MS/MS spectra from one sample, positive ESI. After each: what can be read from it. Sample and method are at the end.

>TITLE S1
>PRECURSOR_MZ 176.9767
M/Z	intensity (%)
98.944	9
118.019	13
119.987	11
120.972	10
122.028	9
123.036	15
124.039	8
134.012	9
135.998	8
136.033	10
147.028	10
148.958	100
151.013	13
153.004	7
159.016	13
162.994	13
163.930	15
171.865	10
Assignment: Likely inorganic or metal-containing ion. This scan alone may not settle the call. Retention 222 s.

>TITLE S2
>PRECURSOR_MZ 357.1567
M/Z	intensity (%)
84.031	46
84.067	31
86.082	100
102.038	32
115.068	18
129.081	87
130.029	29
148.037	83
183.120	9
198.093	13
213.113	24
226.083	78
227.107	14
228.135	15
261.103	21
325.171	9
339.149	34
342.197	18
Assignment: Candidate ion formulas, none certain: C16H26N2O5P+ 0.51. Top candidate: [M+H]+ of C16H25N2O5P. Assuming C16H26N2O5P+: main product ions: 339.149 C16H24N2O4P+, 227.107 C15H15O2+, 226.083 C7H17NO5P+. Retention 136 s.

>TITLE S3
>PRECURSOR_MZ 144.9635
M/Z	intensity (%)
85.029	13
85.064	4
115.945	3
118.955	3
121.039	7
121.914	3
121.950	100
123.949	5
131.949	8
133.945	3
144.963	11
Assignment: Likely inorganic or metal-containing ion. Retention 484 s.

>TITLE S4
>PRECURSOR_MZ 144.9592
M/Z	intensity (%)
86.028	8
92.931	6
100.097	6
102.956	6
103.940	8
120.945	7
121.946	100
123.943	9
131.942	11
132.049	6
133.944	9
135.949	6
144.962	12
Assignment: Likely inorganic or metal-containing ion. This scan alone may not settle the call. Retention 464 s.

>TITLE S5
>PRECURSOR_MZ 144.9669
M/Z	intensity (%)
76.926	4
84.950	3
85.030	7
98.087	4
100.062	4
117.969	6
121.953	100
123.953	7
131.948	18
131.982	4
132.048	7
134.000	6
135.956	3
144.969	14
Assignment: Likely inorganic or metal-containing ion. Retention 505 s.

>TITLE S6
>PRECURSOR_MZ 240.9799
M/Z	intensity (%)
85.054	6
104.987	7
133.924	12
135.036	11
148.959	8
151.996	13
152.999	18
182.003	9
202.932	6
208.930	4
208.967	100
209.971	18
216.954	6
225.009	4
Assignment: Likely inorganic or metal-containing ion. Retention 223 s.

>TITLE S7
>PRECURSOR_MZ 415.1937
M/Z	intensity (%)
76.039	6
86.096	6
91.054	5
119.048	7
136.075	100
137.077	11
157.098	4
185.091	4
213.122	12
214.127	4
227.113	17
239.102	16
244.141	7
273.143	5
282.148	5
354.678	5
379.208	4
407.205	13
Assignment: Likely formula C19H28N4O5 ([M+Na]+, ion C19H28N4NaO5+). Another ion of the same compound would help confirm this. Retention 124 s.
Peaks: 76.039 C2H6NO2+ | 86.096 C5H12N+ | 91.054 C7H7+ | 136.075 C8H10NO+ | 244.141 C12H19N3NaO+

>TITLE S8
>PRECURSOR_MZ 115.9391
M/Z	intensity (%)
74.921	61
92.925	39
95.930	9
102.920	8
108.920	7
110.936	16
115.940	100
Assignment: Likely inorganic or metal-containing ion. Retention 411 s.

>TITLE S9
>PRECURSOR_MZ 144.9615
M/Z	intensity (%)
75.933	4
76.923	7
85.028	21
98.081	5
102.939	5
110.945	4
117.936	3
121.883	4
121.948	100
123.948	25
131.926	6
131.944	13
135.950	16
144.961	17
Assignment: Likely inorganic or metal-containing ion. This scan alone may not settle the call. Retention 473 s.

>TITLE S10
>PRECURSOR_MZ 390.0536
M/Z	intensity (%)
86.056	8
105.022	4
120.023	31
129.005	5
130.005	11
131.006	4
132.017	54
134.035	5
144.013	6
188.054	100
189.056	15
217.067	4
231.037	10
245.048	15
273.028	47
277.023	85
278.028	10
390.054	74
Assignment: Candidate ion formulas, none certain: C18H11F3N3O2S+ 0.72. Top candidate: [M+H]+ of C18H10F3N3O2S. Retention 180 s.

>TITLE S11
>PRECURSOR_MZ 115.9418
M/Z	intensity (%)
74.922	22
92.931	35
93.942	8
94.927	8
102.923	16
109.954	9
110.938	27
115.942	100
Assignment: Likely inorganic or metal-containing ion. Retention 435 s.

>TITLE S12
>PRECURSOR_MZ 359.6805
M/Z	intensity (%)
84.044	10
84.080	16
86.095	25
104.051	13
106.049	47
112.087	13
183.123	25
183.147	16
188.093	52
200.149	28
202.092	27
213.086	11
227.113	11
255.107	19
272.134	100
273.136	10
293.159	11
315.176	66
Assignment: By mass alone: 106.049 C3H8NO3+, 86.095 C5H12N+, 84.080 C5H10N+. Retention 127 s.

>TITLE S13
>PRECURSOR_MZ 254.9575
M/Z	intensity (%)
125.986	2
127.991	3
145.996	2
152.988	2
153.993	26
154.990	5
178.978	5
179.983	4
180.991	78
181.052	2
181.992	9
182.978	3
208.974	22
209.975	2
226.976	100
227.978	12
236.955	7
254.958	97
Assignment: Likely inorganic or metal-containing ion. Retention 190 s.

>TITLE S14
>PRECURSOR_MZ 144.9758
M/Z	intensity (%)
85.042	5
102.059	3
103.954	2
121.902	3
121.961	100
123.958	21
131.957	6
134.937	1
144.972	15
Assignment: Likely inorganic or metal-containing ion. Retention 568 s.

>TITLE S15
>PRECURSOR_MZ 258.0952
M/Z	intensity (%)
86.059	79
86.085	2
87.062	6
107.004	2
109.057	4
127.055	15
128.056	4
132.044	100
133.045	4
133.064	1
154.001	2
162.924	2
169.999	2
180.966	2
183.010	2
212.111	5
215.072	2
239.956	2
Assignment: By mass alone: 127.055 C10H7+, 86.059 C4H8NO+. Retention 230 s.

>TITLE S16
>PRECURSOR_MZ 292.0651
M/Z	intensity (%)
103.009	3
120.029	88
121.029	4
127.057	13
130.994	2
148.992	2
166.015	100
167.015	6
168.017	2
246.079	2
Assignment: Candidate ion formulas, none certain: C14H14NO4S+ 0.26. Retention 232 s.

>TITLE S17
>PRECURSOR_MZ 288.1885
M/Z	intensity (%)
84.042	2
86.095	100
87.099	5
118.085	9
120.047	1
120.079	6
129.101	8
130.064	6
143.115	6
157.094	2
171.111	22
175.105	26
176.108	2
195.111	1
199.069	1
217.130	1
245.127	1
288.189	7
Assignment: [M+H]+ of C13H25N3O4; a weak lead is Ile-Gly-Val, CCC(C)C(N)C(=O)NCC(=O)NC(C(=O)O)C(C)C or something close to it. Class: Polypeptides. Retention 127 s.
Structure candidates for C13H25N3O4 [M+H]+, most likely first: Ile-Gly-Val, CCC(C)C(N)C(=O)NCC(=O)NC(C(=O)O)C(C)C 0.55 | Leu-Gly-Val, CC(C)CC(N)C(=O)NCC(=O)NC(C(=O)O)C(C)C 0.06 | other 0.39
Peaks: 86.095 C5H12N+ | 118.085 C5H12NO2+ | 120.079 C8H10N+ | 129.101 C6H13N2O+ | 130.064 C9H8N+ | 171.111 C8H15N2O2+ | 288.189 precursor

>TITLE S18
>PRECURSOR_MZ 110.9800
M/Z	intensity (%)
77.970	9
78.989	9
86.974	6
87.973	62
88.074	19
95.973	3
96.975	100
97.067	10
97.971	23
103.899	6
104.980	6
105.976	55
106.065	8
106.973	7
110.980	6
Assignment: Likely inorganic or metal-containing ion. Retention 295 s.

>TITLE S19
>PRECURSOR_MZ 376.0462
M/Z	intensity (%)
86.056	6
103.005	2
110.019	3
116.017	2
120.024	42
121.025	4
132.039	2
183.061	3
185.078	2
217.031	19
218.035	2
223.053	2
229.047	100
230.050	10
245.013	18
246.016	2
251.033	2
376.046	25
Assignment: Unknown. Retention 155 s.

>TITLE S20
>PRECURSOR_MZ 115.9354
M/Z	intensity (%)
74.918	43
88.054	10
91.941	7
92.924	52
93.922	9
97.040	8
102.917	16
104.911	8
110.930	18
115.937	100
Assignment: Likely inorganic or metal-containing ion. Retention 384 s.

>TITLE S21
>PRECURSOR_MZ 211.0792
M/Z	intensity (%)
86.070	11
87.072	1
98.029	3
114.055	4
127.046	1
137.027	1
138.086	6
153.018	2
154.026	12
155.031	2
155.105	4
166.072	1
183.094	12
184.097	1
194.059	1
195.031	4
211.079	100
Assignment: By mass alone: 114.055 C5H8NO2+, 86.070 C3H8N3+. Retention 145 s.

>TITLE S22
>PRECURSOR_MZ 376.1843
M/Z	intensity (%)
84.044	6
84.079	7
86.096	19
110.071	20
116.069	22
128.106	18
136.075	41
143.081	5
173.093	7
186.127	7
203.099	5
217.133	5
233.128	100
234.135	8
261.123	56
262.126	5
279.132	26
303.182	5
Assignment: [M+H]+ of C19H25N3O5; a weak lead is Pro-Tyr-Pro, O=C(NC(Cc1ccc(O)cc1)C(=O)N1CCCC1C(=O)O)C1CCCN1 or something close to it. Retention 125 s.
Structure candidates for C19H25N3O5 [M+H]+, most likely first: Pro-Tyr-Pro, O=C(NC(Cc1ccc(O)cc1)C(=O)N1CCCC1C(=O)O)C1CCCN1 0.70 | other 0.30
Peaks: 84.044 C4H6NO+ | 84.079 C5H10N+ | 86.096 C5H12N+ | 110.071 C5H8N3+ | 116.069 C5H10NO2+ | 128.106 C7H14NO+ | 136.075 C8H10NO+ | 143.081 C6H11N2O2+ | 173.093 C7H13N2O3+ | 186.127 C13H16N+ | 217.133 C13H17N2O+ | 233.128 C13H17N2O2+ | 261.123 C14H17N2O3+ | 279.132 C14H19N2O4+ (C5H7NO lost)

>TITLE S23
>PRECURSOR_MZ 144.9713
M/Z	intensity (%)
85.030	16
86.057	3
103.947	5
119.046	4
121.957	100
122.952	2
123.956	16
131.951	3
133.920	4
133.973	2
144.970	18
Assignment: Likely inorganic or metal-containing ion. Retention 537 s.

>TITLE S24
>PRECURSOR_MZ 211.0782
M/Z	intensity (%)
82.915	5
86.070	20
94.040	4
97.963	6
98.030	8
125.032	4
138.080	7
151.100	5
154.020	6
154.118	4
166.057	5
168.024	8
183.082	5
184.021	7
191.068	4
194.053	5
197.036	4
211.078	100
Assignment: Losses from the precursor: CO to 183.082, CH3NO to 166.057. Retention 334 s.

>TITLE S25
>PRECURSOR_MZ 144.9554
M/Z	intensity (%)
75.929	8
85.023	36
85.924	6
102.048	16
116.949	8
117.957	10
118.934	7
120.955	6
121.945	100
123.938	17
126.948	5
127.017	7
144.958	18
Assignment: Likely inorganic or metal-containing ion. This scan alone may not settle the call. Retention 440 s.

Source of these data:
Species named by the depositors: Escherichia coli
Mass spectrometer: maXis 4G
Study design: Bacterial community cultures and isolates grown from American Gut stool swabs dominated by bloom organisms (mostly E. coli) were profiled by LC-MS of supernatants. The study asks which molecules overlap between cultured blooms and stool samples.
Material: culture supernatant
Extract: solid-phase extraction, methanol eluate
Medium: tryptic soy broth
Study: AMG Bloom Attack
